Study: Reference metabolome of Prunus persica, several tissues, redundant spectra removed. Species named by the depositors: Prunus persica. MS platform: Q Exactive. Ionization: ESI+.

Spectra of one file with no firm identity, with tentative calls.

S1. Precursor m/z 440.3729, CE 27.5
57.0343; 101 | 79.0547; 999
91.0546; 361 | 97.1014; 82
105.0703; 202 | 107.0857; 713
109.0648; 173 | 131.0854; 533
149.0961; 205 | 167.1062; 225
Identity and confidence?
Tentative composition C26H50NO4+.
Peak formulas, by exact mass: 167.1062 = C10H15O2+; 149.0961 = C10H13O+; 131.0854 = C10H11+; 109.0648 = C7H9O+; 107.0857 = C8H11+; 105.0703 = C8H9+; 97.1014 = C7H13+; 91.0546 = C7H7+; 79.0547 = C6H7+; 57.0343 = C3H5O+

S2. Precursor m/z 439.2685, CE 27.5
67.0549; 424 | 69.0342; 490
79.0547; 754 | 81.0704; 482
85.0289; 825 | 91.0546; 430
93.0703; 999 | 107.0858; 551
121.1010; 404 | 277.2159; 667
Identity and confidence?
Likely formula C24H38O7 ([M+H]+, ion C24H39O7+).
Peak formulas, by exact mass: 277.2159 = C18H29O2+; 121.1010 = C9H13+; 107.0858 = C8H11+; 93.0703 = C7H9+; 91.0546 = C7H7+; 85.0289 = C4H5O2+; 81.0704 = C6H9+; 79.0547 = C6H7+; 69.0342 = C4H5O+; 67.0549 = C5H7+

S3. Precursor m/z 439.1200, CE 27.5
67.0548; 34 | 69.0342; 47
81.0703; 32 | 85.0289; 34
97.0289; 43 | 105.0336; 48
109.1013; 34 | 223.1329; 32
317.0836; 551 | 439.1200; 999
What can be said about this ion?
Tentatively O=C(OC1OC(COC2OCC(O)C(O)C2O)C(O)C(O)C1O)c1ccccc1 or a related isomer (C18H24O11, [M+Na]+). Class: Organooxygen compounds.
Possible structures for C18H24O11 [M+Na]+ (probability): 39% O=C(OC1OC(COC2OCC(O)C(O)C2O)C(O)C(O)C1O)c1ccccc1; 14% Paeonicluside, O=Cc1ccccc1OC1OC(COC2OCC(O)C(O)C2O)C(O)C(O)C1O; 47% other
Peak formulas, by exact mass: 439.1200 = precursor; 317.0836 = C11H18NaO9+; 223.1329 = C13H19O3+; 109.1013 = C8H13+; 105.0336 = C7H5O+; 97.0289 = C5H5O2+; 85.0289 = C4H5O2+; 81.0703 = C6H9+; 69.0342 = C4H5O+; 67.0548 = C5H7+
